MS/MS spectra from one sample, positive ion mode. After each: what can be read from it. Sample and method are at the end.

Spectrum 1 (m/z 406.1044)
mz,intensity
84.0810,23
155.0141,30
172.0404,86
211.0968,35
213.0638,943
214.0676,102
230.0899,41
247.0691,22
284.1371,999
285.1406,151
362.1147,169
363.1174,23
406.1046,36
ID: Best ion formula, uncertain: C16H21N3NaO6S+. Class: Carboxylic acids and derivatives. tR 29 s.
Candidates for C16H21N3O6S [M+Na]+, with the chance of each: amoxicilloic acid, CC1(C)SC(C(NC(=O)C(N)c2ccc(O)cc2)C(=O)O)NC1C(=O)O, p=0.45; other, p=0.55
Annotated peaks: 406.1046 precursor; 362.1147 C15H21N3NaO4S+; 284.1371 C14H19N3NaO2+; 230.0899 C10H13N3NaO2+; 213.0638 C10H10N2NaO2+

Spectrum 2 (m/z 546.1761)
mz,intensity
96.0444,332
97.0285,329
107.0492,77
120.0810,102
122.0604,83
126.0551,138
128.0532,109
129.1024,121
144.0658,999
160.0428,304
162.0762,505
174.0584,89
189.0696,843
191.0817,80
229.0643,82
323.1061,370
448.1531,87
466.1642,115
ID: Small ions: 144.0658 C6H10NO3+, 129.1024 C6H13N2O+, 126.0551 C6H8NO2+, 122.0604 C7H8NO+, 120.0810 C8H10N+, 107.0492 C7H7O+, 97.0285 C5H5O2+, 96.0444 C5H6NO+. tR 31 s.

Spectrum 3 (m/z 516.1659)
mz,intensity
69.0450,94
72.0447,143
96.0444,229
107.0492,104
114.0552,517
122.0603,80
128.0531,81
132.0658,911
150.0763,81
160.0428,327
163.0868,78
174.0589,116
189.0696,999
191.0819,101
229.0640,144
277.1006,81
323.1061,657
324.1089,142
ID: Small ions: 150.0763 C5H12NO4+, 132.0658 C5H10NO3+, 122.0603 C7H8NO+, 114.0552 C5H8NO2+, 107.0492 C7H7O+, 96.0444 C5H6NO+, 72.0447 C3H6NO+, 69.0450 C3H5N2+. Formula candidates: C21H30N3O10S+, score 0.19. tR 34 s.

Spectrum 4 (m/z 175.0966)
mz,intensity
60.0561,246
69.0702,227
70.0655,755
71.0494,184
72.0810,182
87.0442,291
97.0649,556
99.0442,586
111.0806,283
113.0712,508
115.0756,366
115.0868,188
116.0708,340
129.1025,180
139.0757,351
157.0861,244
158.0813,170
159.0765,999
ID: Mass differences fit H2O to 157.0861, 2 H2O to 139.0757, C2H4O2 to 115.0756, CH2O2 + H2O to 111.0806. Small ions: 159.0765 C6H11N2O3+, 157.0861 C8H13O3+, 129.1025 C6H13N2O+, 116.0708 C5H10NO2+, 115.0868 C5H11N2O+, 115.0756 C6H11O2+, 113.0712 C5H9N2O+, 111.0806 C7H11O+, 99.0442 C5H7O2+, 97.0649 C6H9O+, 87.0442 C4H7O2+, 72.0810 C4H10N+, 71.0494 C4H7O+, 70.0655 C4H8N+, 69.0702 C5H9+. tR 36 s.

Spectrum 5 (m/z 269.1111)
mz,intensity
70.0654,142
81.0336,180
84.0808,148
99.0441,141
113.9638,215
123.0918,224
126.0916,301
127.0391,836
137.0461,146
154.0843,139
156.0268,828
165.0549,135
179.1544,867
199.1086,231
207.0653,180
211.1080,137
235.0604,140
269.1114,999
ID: Composition C10H18N2NaO5+; not identified further. This ion alone may not settle the call. tR 38 s.
Annotated peaks: 269.1114 precursor; 211.1080 C10H15N2O3+; 199.1086 C9H15N2O3+; 165.0549 C9H9O3+; 156.0268 C4H7NNaO4+; 154.0843 C6H13NNaO2+; 127.0391 C6H7O3+; 126.0916 C7H12NO+; 123.0918 C7H11N2+; 99.0441 C5H7O2+; 84.0808 C5H10N+; 81.0336 C5H5O+; 70.0654 C4H8N+

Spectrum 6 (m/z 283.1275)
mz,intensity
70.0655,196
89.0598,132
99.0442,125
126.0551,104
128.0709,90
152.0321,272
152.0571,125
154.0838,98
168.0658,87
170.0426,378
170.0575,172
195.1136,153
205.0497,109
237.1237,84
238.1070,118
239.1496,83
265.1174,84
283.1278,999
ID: Mass differences fit H2O to 265.1174, CH3NO to 238.1070, C5H7NO3 to 154.0838. Small ions: 168.0658 C8H10NO3+, 128.0709 C6H10NO2+, 126.0551 C6H8NO2+, 99.0442 C5H7O2+, 89.0598 C4H9O2+, 70.0655 C4H8N+. tR 38 s.

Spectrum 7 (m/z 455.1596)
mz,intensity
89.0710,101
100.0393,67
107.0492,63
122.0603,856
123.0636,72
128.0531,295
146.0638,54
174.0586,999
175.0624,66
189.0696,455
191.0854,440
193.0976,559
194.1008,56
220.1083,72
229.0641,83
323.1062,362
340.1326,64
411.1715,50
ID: Likely formula C19H26N4O7S ([M+H]+, ion C19H27N4O7S+). tR 41 s.
Candidates for C19H26N4O7S [M+H]+, with the chance of each: CC(N)C(=O)NC(C(=O)NC(C(=O)O)C1NC(C(=O)O)C(C)(C)S1)c1ccc(O)cc1 (in silico), p=0.10; other, p=0.90
Annotated peaks: 411.1715 C18H27N4O5S+; 340.1326 C15H22N3O4S+; 323.1062 C15H19N2O4S+; 229.0641 C9H13N2O3S+; 220.1083 C11H14N3O2+; 193.0976 C10H13N2O2+; 174.0586 C7H12NO2S+; 146.0638 C6H12NOS+; 128.0531 C6H10NS+; 122.0603 C7H8NO+; 107.0492 C7H7O+; 100.0393 C4H6NO2+; 89.0710 C3H9N2O+

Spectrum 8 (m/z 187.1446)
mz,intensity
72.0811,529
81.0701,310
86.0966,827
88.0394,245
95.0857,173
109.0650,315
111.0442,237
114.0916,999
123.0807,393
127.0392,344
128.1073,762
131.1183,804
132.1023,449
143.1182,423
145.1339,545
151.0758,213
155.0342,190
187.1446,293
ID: Likely formula C9H18N2O2 ([M+H]+, ion C9H19N2O2+). tR 44 s.
Candidates for C9H18N2O2 [M+H]+, with the chance of each: N-(4-acetamidobutyl)propanamide, CCC(=O)NCCCCNC(C)=O (in silico), p=0.13; N-(5-acetamidopentyl)acetamide, CC(=O)NCCCCCNC(C)=O, p=0.07; other, p=0.80
Annotated peaks: 187.1446 precursor; 145.1339 C7H17N2O+; 143.1182 C7H15N2O+; 132.1023 C6H14NO2+; 131.1183 C6H15N2O+; 128.1073 C7H14NO+; 123.0807 C8H11O+; 114.0916 C6H12NO+; 109.0650 C7H9O+; 95.0857 C7H11+; 88.0394 C3H6NO2+; 86.0966 C5H12N+; 81.0701 C6H9+; 72.0811 C4H10N+

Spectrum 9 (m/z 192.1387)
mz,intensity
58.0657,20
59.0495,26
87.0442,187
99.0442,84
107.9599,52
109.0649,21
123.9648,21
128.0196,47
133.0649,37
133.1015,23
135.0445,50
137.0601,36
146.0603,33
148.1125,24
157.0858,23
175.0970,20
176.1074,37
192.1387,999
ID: Best ion formula, uncertain: C12H18NO+. The call may need more than this one scan. tR 47 s.

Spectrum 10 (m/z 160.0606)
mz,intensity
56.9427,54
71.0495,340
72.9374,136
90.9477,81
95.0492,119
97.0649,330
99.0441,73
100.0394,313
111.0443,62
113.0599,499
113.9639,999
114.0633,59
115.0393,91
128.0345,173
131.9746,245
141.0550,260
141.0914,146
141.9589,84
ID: Likely formula C6H9NO4 ([M+H]+, ion C6H10NO4+). Much of the strong signal is not assigned to this ion. tR 47 s.

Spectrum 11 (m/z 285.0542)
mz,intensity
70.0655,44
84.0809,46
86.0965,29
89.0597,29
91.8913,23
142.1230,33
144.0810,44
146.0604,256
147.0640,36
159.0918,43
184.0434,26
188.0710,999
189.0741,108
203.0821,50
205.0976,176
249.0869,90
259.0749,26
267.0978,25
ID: Likely 3-(1H-indol-3-yl)-2-(sulfoamino)propanoic acid, O=C(O)C(Cc1c[nH]c2ccccc12)NS(=O)(=O)O (C11H12N2O5S, [M+H]+). tR 49 s.
Candidates for C11H12N2O5S [M+H]+, with the chance of each: 3-(1H-indol-3-yl)-2-(sulfoamino)propanoic acid, O=C(O)C(Cc1c[nH]c2ccccc12)NS(=O)(=O)O, p=0.73; other, p=0.27
Annotated peaks: 205.0976 C11H13N2O2+; 203.0821 C11H11N2O2+; 188.0710 C11H10NO2+; 159.0918 C10H11N2+ tryptophan immonium; 146.0604 C9H8NO+; 144.0810 C10H10N+; 84.0809 C5H10N+; 70.0655 C4H8N+

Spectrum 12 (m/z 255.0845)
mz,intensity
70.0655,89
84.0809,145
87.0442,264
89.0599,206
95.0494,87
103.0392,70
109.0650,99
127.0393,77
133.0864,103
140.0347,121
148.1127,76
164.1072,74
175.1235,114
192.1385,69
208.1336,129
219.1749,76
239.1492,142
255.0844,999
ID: Small ions: 133.0864 C6H13O3+, 127.0393 C6H7O3+, 109.0650 C7H9O+, 103.0392 C4H7O3+, 95.0494 C6H7O+, 89.0599 C4H9O2+, 87.0442 C4H7O2+, 84.0809 C5H10N+, 70.0655 C4H8N+. tR 49 s.

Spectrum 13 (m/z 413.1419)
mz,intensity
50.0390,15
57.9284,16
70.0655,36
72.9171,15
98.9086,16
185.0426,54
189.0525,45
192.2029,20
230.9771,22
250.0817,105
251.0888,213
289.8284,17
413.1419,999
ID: Mass differences fit C6H10O5 to 251.0888. Small ions: 70.0655 C4H8N+. tR 51 s.

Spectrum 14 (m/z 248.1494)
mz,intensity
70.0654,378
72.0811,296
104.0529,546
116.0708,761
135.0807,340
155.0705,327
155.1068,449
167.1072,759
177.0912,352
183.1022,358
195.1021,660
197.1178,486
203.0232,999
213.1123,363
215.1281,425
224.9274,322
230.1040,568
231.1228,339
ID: Best ion formula, uncertain: C11H22NO5+. tR 53 s.
Annotated peaks: 231.1228 C11H19O5+; 213.1123 C11H17O4+; 195.1021 C11H15O3+; 183.1022 C10H15O3+; 177.0912 C11H13O2+; 167.1072 C10H15O2+; 155.1068 C9H15O2+; 155.0705 C8H11O3+; 135.0807 C9H11O+; 116.0708 C5H10NO2+; 72.0811 C4H10N+; 70.0654 C4H8N+

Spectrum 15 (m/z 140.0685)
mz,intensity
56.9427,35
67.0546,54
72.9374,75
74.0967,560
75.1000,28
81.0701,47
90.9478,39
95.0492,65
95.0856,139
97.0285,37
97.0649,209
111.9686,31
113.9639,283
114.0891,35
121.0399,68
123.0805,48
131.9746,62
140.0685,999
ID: Best ion formula, uncertain: C5H11NNaO2+. The call may need more than this one scan. Much of the strong signal is not assigned to this ion. tR 55 s.

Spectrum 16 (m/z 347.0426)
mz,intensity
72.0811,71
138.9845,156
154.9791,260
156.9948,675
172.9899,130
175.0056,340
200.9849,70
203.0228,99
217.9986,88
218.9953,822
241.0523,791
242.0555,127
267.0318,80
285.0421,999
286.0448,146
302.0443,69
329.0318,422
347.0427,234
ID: Likely metal adduct ion. tR 56 s.

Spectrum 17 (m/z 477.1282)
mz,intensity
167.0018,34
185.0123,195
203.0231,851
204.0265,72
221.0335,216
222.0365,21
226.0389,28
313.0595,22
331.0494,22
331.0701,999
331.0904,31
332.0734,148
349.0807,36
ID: Likely metal adduct ion. tR 56 s.

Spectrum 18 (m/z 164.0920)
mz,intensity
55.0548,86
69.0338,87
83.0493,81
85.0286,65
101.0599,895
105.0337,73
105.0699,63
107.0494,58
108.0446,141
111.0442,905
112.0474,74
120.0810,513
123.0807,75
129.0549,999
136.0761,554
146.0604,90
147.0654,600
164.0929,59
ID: Likely adipic acid, O=C(O)CCCCC(=O)O (C6H10O4, [M+NH4]+). tR 57 s.
Candidates for C6H10O4 [M+NH4]+, with the chance of each: adipic acid, O=C(O)CCCCC(=O)O, p=0.72; 3-Methylglutaric acid, CC(CC(=O)O)CC(=O)O, p=0.05; 2-Methylglutaric acid, CC(CCC(=O)O)C(=O)O, p=0.04; other, p=0.19
Annotated peaks: 164.0929 precursor; 147.0654 C6H11O4+; 129.0549 C6H9O3+; 111.0442 C6H7O2+; 101.0599 C5H9O2+; 85.0286 C4H5O2+; 83.0493 C5H7O+; 69.0338 C4H5O+; 55.0548 C4H7+

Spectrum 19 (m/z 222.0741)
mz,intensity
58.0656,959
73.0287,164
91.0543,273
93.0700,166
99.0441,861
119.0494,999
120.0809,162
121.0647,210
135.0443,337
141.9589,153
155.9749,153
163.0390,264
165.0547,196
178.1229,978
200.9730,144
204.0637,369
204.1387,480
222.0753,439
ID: Best ion formula, uncertain: C9H13NNaO4+. This ion alone may not settle the call. tR 59 s.
Annotated peaks: 222.0753 precursor; 204.0637 C9H11NNaO3+; 165.0547 C9H9O3+; 163.0390 C9H7O3+; 135.0443 C8H7O2+; 121.0647 C8H9O+; 120.0809 C8H10N+; 119.0494 C8H7O+; 99.0441 C5H7O2+; 93.0700 C7H9+; 91.0543 C7H7+; 73.0287 C3H5O2+; 58.0656 C3H8N+

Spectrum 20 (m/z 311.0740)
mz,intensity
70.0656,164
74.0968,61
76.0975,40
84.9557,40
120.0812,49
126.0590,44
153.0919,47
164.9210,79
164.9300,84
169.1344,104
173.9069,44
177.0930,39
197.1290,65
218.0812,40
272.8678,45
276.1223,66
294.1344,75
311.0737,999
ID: Small ions: 153.0919 C9H13O2+, 120.0812 C8H10N+, 74.0968 C4H12N+, 70.0656 C4H8N+. tR 62 s.

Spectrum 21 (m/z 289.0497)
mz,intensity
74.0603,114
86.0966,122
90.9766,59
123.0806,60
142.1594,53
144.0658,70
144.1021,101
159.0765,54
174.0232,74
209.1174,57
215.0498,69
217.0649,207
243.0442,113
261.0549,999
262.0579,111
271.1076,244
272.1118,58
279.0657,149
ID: Mass differences fit CO to 261.0549, CH2O2 to 243.0442. Small ions: 159.0765 C6H11N2O3+, 144.0658 C6H10NO3+, 123.0806 C8H11O+, 86.0966 C5H12N+, 74.0603 C3H8NO+. Formula candidates: C10H13N2O6S+, score 0.25. tR 68 s.

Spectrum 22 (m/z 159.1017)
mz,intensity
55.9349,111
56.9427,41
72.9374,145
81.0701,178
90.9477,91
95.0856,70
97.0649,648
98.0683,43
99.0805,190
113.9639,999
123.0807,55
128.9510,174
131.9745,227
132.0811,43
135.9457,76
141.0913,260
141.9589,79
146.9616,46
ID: Likely formula C8H14O3 ([M+H]+, ion C8H15O3+). Much of the strong signal is not assigned to this ion. tR 71 s.

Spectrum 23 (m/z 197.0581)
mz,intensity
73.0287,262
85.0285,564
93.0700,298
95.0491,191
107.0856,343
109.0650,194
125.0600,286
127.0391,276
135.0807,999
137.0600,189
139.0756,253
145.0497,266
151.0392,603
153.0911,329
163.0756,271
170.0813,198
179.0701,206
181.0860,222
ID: Small ions: 109.0650 C7H9O+, 95.0491 C6H7O+, 93.0700 C7H9+, 73.0287 C3H5O2+. tR 75 s.

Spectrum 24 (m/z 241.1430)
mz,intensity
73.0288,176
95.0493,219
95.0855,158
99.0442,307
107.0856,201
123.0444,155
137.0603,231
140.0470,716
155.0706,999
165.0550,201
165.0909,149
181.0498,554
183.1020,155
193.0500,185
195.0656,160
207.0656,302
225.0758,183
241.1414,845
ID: Mass differences fit C6H10O4 to 95.0855. Small ions: 155.0706 C8H11O3+, 137.0603 C8H9O2+, 123.0444 C7H7O2+, 107.0856 C8H11+, 99.0442 C5H7O2+, 95.0855 C7H11+, 95.0493 C6H7O+, 73.0288 C3H5O2+. tR 80 s.

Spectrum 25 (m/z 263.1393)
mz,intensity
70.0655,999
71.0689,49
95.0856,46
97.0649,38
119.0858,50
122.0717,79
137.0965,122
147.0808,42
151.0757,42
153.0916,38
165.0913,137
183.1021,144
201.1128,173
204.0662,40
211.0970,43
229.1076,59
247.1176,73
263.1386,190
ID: Likely formula C14H18N2O3 ([M+H]+, ion C14H19N2O3+). tR 93 s.
Candidates for C14H18N2O3 [M+H]+, with the chance of each: Prolylyphenylalanine, O=C(O)C(Cc1ccccc1)NC(=O)C1CCCN1, p=0.21; other, p=0.79
Annotated peaks: 263.1386 precursor; 204.0662 C11H10NO3+; 183.1021 C10H15O3+; 165.0913 C10H13O2+; 151.0757 C9H11O2+; 147.0808 C10H11O+; 137.0965 C9H13O+; 119.0858 C9H11+; 95.0856 C7H11+; 70.0655 C4H8N+

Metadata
Sample origin: Homo sapiens
Instrument: Q Exactive
Study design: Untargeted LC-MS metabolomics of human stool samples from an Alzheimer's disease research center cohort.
Run details: material: stool
Project: U19 Stanford ADRC Samples
Keywords: metabolomics, stool samples
MassIVE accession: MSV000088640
